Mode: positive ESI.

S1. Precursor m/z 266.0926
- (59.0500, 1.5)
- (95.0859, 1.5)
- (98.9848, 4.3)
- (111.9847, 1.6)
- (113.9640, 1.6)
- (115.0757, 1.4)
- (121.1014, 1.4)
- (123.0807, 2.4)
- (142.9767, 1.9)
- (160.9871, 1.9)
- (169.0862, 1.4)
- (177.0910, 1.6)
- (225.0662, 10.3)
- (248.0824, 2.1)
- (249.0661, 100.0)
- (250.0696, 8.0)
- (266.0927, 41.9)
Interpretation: Likely metal adduct ion. (p = 0.55). Observed at 4068 s.

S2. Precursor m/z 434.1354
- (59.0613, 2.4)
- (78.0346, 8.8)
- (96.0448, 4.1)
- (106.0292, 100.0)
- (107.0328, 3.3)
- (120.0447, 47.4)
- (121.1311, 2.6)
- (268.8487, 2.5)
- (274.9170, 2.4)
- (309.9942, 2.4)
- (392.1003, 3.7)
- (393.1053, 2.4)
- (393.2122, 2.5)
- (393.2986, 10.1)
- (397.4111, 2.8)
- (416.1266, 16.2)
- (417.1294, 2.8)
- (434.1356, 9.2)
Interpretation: No confident match or formula. Observed at 4029 s.

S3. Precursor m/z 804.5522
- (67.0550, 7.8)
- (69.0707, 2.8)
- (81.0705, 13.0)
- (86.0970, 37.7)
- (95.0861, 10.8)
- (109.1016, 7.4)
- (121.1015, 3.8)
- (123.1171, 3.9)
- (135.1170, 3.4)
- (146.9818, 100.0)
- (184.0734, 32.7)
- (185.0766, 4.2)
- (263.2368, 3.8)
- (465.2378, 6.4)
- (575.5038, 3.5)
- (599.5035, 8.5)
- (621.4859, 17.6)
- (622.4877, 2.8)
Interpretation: Low-mass fragments fit 109.1016 C8H13+, 95.0861 C7H11+, 86.0970 C5H12N+. Observed at 4045 s.

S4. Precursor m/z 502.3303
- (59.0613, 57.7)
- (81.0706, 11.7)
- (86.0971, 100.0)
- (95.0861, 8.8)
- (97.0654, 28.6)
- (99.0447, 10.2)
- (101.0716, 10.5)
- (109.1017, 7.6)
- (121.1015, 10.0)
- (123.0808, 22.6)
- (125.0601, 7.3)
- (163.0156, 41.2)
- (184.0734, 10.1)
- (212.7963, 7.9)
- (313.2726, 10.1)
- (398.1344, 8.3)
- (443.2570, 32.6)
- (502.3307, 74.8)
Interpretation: Low-mass fragments fit 123.0808 C8H11O+, 99.0447 C5H7O2+, 97.0654 C6H9O+. Observed at 4061 s.

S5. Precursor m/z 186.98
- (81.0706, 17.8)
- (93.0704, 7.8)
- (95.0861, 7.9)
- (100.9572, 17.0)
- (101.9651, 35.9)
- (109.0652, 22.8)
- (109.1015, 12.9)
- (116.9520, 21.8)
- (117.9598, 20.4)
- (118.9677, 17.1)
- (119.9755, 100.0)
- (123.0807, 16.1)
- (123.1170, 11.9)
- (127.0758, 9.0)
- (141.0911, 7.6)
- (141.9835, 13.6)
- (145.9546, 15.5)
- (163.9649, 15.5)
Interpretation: Unassigned. Observed at 4057 s.

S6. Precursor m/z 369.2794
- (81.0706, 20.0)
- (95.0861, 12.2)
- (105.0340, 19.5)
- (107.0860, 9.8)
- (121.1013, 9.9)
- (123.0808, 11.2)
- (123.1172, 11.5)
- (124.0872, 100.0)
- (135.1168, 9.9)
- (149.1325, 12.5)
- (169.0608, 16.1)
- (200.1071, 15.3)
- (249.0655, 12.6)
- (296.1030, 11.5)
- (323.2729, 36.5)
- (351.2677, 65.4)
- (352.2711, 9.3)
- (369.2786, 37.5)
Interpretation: Low-mass fragments fit 169.0608 C7H9N2O3+, 149.1325 C11H17+, 124.0872 C6H10N3+. Observed at 4045 s.

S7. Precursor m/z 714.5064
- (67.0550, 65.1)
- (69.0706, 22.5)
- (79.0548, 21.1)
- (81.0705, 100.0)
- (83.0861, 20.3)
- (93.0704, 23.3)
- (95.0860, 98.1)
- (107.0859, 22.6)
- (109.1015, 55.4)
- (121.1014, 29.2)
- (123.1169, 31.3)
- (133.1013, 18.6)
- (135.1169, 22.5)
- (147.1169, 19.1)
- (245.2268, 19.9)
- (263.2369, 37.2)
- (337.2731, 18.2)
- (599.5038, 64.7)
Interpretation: Low-mass fragments fit 123.1169 C9H15+, 109.1015 C8H13+, 95.0860 C7H11+. Observed at 4035 s.

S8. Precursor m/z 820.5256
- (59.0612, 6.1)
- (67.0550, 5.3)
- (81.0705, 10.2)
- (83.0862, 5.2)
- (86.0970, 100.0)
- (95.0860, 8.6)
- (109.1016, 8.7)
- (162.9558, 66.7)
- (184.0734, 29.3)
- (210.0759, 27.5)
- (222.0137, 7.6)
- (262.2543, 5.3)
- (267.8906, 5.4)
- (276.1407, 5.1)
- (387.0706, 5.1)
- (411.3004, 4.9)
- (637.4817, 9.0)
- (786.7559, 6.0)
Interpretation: Low-mass fragments fit 109.1016 C8H13+, 86.0970 C5H12N+, 81.0705 C6H9+. Observed at 4032 s.

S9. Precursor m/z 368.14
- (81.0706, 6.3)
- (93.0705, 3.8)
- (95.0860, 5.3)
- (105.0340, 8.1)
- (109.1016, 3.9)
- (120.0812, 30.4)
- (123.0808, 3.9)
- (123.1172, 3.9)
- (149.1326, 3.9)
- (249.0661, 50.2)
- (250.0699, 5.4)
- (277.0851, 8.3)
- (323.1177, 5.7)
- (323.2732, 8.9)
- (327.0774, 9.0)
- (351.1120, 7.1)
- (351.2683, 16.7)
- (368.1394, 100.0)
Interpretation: Low-mass fragments fit 123.0808 C8H11O+, 120.0812 C8H10N+, 95.0860 C7H11+. Observed at 4072 s.

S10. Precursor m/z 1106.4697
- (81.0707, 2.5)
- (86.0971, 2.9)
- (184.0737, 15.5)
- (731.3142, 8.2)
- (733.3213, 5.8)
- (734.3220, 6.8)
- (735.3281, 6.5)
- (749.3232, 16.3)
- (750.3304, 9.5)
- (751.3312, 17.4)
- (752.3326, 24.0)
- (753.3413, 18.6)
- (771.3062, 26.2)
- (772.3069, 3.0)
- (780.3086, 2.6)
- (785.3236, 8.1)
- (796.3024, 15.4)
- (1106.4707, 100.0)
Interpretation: Not annotated. Observed at 4036 s.

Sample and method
Sample origin: Aspergillus terreus
Acquired on: Q Exactive
Dataset: FAC-MS A terreus
Repository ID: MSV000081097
